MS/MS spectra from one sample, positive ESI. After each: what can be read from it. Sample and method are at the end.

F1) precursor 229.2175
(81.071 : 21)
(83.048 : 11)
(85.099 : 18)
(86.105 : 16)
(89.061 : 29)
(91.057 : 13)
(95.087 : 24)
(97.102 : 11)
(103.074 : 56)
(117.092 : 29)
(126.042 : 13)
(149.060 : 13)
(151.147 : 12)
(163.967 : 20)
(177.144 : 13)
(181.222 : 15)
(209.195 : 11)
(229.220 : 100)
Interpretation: Small ions: 117.092 C6H13O2+, 97.102 C7H13+, 89.061 C4H9O2+. Possible markers: 89.061 (polyethylene glycol unit). Formula: undetermined. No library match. RT 386 s.

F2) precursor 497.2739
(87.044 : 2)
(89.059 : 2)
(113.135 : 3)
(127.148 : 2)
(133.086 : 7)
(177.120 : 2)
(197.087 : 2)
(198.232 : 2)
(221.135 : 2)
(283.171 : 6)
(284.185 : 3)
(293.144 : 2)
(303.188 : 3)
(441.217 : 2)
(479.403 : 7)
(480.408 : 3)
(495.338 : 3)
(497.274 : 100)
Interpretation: Ion formula C24H42NaO9+; adduct and structure open. Another ion of the same compound would help confirm this. RT 387 s.

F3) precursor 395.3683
(81.070 : 25) "C6H9+"
(83.087 : 13)
(85.101 : 13) "C6H13+"
(89.058 : 20)
(95.086 : 15) "C7H11+"
(107.086 : 11) "C8H11+"
(109.101 : 11) "C8H13+"
(111.118 : 10) "C8H15+"
(133.086 : 17)
(133.102 : 21) "C10H13+"
(145.102 : 40) "C11H13+"
(147.117 : 21) "C11H15+"
(151.092 : 11)
(159.117 : 30) "C12H15+"
(173.133 : 11) "C13H17+"
(195.124 : 31)
(255.216 : 14)
(395.370 : 100) "precursor"
Interpretation: Ion formula C29H47+; adduct and structure open. A better scan would help confirm this. RT 389 s.
Chance of each structure: CC=C(CCC(C)C1CCC2C3CC=C4C=CCCC4(C)C3CCC12C)C(C)C as [M+H]+: 0.11 | Ikshusterol, CCC(CCC(C)C1CCC2C3C(O)C=C4CC(O)CCC4(C)C3CCC12C)C(C)C as [M+H-2H2O]+: 0.11 | CCC(C=CC(C)C1CCC2C3CC=C4CC=CCC4(C)C3CCC12C)C(C)C as [M+H]+: 0.08 | CCC(C=CC(C)C1CCC2C3CC=C4C=CCCC4(C)C3CCC12C)C(C)C as [M+H]+: 0.07 | not listed: 0.63

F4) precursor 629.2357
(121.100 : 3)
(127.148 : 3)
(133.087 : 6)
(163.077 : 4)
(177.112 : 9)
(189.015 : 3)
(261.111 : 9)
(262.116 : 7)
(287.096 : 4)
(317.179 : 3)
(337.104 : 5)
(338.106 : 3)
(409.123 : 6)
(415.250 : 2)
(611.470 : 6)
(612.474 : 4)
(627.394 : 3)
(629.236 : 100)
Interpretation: Small ions: 127.148 C9H19+. Formula: undetermined. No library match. RT 389 s.

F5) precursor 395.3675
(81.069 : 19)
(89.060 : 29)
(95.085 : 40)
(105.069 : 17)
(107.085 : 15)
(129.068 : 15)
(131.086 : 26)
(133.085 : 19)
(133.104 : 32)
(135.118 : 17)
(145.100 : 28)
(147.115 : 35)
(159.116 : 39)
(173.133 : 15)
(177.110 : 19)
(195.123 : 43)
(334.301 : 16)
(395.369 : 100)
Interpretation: Ion formula C29H47+; adduct and structure open. A better scan would help confirm this. RT 390 s.

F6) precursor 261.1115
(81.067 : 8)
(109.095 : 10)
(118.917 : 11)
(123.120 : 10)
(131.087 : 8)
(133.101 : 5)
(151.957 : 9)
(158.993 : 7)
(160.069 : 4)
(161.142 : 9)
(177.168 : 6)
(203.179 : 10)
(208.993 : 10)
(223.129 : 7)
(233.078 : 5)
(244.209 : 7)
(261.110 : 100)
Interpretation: Tentative composition C13H18NaO4+. A better scan would help confirm this. RT 390 s.

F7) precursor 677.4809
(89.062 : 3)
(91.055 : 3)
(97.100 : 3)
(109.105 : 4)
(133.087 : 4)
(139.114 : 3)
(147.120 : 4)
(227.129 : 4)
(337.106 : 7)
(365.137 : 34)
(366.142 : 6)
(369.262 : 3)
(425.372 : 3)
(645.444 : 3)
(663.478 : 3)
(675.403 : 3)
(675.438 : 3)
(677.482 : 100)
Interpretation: Small ions: 133.087 C6H13O3+. Formula: undetermined. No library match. RT 392 s.

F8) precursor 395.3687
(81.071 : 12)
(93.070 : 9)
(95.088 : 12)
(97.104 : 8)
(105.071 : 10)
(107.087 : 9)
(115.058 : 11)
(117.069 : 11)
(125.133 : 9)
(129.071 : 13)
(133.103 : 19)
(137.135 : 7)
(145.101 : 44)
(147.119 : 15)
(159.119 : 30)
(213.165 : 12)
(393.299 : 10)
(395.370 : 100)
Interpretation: Tentative composition C29H47+. RT 394 s.

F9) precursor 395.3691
(81.070 : 20) "C6H9+"
(85.101 : 7) "C6H13+"
(95.086 : 11) "C7H11+"
(97.100 : 8)
(105.070 : 17) "C8H9+"
(109.102 : 13) "C8H13+"
(111.117 : 7) "C8H15+"
(117.068 : 7)
(119.085 : 9) "C9H11+"
(131.085 : 6) "C10H11+"
(145.102 : 18) "C11H13+"
(147.118 : 15) "C11H15+"
(159.118 : 19)
(161.132 : 8) "C12H17+"
(173.133 : 10) "C13H17+"
(241.198 : 7)
(255.214 : 8)
(395.368 : 100) "precursor"
Interpretation: Likely formula C29H50O2 ([M+H-2H2O]+, ion C29H47+). Class: Steroids and steroid derivatives. RT 395 s.

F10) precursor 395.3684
(81.070 : 34) "C6H9+"
(95.086 : 10) "C7H11+"
(97.102 : 13) "C7H13+"
(105.069 : 16)
(107.086 : 11) "C8H11+"
(111.117 : 9) "C8H15+"
(119.085 : 10) "C9H11+"
(123.118 : 13) "C9H15+"
(125.134 : 8)
(133.101 : 15) "C10H13+"
(145.101 : 40) "C11H13+"
(147.119 : 9)
(159.118 : 25)
(173.135 : 11)
(213.165 : 8) "C16H21+"
(255.214 : 10)
(275.274 : 9) "C20H35+"
(395.369 : 100) "precursor"
Interpretation: Tentative composition C29H47+. Class: Steroids and steroid derivatives. RT 396 s.
Chance of each structure: Ikshusterol, CCC(CCC(C)C1CCC2C3C(O)C=C4CC(O)CCC4(C)C3CCC12C)C(C)C as [M+H-2H2O]+: 0.19 | Stigmast-4-ene-3,6-diol, CCC(CCC(C)C1CCC2C3CC(O)C4=CC(O)CCC4(C)C3CCC12C)C(C)C as [M+H-2H2O]+: 0.04 | CCC(CCC(C)C1CCC2C3C=CC4=CC=CCC4(C)C3CCC12C)C(C)C as [M+H]+: 0.04 | not listed: 0.73

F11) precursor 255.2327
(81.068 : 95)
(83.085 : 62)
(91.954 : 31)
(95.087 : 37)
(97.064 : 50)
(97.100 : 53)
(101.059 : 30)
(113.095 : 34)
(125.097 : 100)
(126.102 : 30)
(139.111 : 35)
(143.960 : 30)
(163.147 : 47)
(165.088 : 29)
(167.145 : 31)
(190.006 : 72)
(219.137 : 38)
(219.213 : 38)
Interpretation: Ion formula C16H31O2+; adduct and structure open. RT 396 s.

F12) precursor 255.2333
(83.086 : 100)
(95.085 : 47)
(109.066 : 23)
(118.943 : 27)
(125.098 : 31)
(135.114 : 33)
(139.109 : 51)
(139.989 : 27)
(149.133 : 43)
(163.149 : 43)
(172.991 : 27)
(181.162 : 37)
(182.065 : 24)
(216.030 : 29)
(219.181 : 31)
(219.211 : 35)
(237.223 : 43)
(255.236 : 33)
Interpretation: Ion formula C16H31O2+; adduct and structure open. Much of the strong signal is not assigned to this ion. RT 397 s.

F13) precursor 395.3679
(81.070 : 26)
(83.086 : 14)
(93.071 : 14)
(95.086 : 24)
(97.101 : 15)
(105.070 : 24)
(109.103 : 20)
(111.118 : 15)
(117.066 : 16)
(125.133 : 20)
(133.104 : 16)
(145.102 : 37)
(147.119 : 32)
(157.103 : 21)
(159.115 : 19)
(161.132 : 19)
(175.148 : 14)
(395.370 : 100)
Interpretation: Tentative composition C29H47+. RT 397 s.

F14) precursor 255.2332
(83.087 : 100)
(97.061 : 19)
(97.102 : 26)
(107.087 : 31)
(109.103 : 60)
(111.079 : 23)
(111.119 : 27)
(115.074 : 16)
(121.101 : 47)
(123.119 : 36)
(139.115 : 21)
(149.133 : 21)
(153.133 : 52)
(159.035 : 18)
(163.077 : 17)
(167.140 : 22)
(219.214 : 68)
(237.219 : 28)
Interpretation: Ion formula C16H31O2+; adduct and structure open. Much of the strong signal is not assigned to this ion. RT 398 s.

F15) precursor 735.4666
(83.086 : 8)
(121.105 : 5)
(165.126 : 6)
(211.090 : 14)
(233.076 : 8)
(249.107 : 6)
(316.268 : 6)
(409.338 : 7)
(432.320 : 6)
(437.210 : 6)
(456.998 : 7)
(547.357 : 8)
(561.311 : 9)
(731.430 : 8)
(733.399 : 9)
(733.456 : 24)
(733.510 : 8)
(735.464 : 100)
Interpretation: Small ions: 83.086 C6H11+. Formula: undetermined. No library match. RT 398 s.

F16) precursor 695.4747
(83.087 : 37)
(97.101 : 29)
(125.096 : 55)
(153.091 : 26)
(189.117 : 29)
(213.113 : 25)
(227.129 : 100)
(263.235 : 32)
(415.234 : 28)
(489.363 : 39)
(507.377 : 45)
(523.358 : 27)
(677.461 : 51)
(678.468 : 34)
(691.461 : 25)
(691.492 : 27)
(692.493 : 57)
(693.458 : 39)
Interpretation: Formula: undetermined. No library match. RT 398 s.

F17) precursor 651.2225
(89.058 : 5)
(99.042 : 3)
(102.099 : 3)
(133.100 : 3)
(253.203 : 3)
(259.209 : 3)
(337.108 : 100) "C20H17O5+"
(338.110 : 22)
(339.108 : 6) "C16H19O8+"
(362.976 : 3)
(365.134 : 4)
(460.335 : 3)
(622.125 : 3)
(633.127 : 3)
(647.423 : 7)
(647.468 : 14)
(648.468 : 23)
(649.426 : 11)
Interpretation: Tentative composition C36H36NaO10+. RT 399 s.

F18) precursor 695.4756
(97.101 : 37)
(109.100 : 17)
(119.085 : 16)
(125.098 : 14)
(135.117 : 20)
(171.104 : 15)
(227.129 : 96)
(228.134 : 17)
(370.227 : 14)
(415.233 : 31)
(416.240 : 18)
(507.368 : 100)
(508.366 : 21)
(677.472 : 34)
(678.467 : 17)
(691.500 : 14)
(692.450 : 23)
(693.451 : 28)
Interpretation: Tentative composition C39H67O10+. RT 400 s.

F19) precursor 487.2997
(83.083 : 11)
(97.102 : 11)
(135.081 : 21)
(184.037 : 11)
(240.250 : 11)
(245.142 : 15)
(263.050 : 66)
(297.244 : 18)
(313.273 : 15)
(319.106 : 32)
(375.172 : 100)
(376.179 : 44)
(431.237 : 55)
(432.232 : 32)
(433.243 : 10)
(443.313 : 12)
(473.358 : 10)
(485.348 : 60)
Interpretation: Tentative composition C29H44O4P+. A better scan would help confirm this. RT 401 s.

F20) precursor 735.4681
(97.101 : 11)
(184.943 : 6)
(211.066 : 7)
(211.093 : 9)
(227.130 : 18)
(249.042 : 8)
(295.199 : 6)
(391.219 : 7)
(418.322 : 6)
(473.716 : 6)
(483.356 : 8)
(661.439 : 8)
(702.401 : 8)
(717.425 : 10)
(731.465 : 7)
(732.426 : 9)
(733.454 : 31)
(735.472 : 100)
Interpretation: Small ions: 97.101 C7H13+. Formula: undetermined. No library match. RT 402 s.

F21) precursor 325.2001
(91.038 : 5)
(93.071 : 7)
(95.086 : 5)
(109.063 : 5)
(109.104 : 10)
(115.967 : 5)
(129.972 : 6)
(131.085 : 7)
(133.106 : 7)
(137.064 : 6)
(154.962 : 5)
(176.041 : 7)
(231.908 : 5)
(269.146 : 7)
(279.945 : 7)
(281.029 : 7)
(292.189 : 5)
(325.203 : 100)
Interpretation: Small ions: 95.086 C7H11+, 93.071 C7H9+. Formula: undetermined. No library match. RT 402 s.

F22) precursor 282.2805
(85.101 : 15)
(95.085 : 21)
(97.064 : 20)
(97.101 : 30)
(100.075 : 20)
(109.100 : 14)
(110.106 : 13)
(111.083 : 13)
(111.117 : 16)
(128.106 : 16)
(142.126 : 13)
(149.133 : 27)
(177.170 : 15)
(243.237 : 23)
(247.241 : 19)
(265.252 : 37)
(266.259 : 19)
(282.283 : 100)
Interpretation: Ranked ion formulas (unconfirmed): C18H36NO+ 0.58. Top candidate: [M+H]+ of C18H35NO. Under C18H36NO+: assigned ions: 265.252 C18H33O+, 149.133 C11H17+, 111.117 C8H15+, 97.101 C7H13+, 97.064 C6H9O+, 95.085 C7H11+, 85.101 C6H13+. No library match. RT 403 s.

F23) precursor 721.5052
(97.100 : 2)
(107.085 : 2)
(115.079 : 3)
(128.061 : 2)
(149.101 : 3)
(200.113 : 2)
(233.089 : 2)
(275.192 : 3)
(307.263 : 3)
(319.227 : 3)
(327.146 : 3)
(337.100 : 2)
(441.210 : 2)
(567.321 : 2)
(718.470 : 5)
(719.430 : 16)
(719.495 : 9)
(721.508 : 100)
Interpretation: Formula: undetermined. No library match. RT 403 s.

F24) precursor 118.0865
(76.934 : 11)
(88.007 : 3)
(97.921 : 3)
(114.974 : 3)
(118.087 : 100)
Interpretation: Ion formula C5H12NO2+; adduct and structure open. RT 403 s.

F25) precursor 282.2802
(81.070 : 12) "C6H9+"
(83.085 : 16) "C6H11+"
(86.062 : 10)
(93.070 : 8) "C7H9+"
(95.086 : 25) "C7H11+"
(97.065 : 10) "C6H9O+"
(97.100 : 23)
(100.075 : 12)
(109.101 : 25) "C8H13+"
(111.081 : 22) "C7H11O+"
(111.116 : 13)
(135.116 : 17)
(139.112 : 8) "C9H15O+"
(142.123 : 15) "C8H16NO+"
(149.132 : 8)
(247.242 : 30) "C18H31+ (loss of H2O + NH3)"
(265.258 : 16)
(282.280 : 100) "precursor"
Interpretation: A weak lead: FA 18:1 amide, C18H35NO, [M+H]+. RT 404 s.

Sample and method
Sample origin: Homo sapiens
MS platform: maXis
Extract: ethanol extraction
Recent antibiotic use: <1 month
Material: stool
Project: CMI - UVA Fecal Metabolomics 10.11.2018
